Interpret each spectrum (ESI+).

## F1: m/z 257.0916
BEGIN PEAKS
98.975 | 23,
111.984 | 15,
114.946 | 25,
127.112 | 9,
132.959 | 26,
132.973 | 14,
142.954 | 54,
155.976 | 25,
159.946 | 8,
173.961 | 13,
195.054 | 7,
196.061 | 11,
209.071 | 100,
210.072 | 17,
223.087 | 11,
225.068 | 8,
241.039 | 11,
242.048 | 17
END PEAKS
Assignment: Tentative composition C14H13N2O3+. Much of the strong signal is not assigned to this ion. Elutes at 3.3 min.

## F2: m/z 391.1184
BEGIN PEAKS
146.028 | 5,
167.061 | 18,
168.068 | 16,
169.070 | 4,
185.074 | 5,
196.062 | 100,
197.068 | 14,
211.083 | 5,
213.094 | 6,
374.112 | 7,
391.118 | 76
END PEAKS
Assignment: Possibly a dimer of the ion at 196.062. Tentative formulas, best first: C14H24N4O5PS+, score 0.08. Elutes at 3.6 min.

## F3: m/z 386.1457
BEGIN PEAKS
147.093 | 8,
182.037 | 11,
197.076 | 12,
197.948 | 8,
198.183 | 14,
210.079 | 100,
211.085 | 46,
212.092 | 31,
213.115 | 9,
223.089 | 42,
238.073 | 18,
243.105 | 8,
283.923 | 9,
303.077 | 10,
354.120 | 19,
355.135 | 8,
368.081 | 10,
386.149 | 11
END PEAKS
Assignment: Losses from the precursor: CH4O to 354.120. Elutes at 4.0 min.

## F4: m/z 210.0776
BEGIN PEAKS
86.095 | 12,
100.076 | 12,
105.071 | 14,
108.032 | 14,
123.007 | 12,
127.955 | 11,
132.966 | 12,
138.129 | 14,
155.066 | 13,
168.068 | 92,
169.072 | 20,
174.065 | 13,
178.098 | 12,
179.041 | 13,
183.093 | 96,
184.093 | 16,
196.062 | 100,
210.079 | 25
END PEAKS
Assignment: Tentative composition C7H16NO4S+. The call may need more than this one scan. Much of the strong signal is not assigned to this ion. Elutes at 4.1 min.

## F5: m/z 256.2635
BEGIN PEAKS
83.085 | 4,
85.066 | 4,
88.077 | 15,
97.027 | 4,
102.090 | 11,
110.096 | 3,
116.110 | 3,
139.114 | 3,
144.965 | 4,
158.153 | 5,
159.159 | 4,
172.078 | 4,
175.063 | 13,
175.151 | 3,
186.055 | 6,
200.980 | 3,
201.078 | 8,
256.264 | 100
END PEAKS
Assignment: Composition C16H34NO+; not identified further. This scan alone may not settle the call. Elutes at 8.3 min.

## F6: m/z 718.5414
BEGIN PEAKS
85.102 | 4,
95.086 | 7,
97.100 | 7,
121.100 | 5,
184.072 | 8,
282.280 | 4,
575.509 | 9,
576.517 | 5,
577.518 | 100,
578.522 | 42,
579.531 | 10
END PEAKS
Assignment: Low-mass fragments fit 97.100 C7H13+, 95.086 C7H11+. Elutes at 13.0 min.

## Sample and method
Organism or sample type: Pseudomonas aeruginosa
Instrument: impact
Porcine gastric mucin % w/v: 0.5
Time: 72 h
Strain: PAO1
Setting: static 24-well plate, 37 C
Medium: SCFM2 artificial sputum medium
Dataset: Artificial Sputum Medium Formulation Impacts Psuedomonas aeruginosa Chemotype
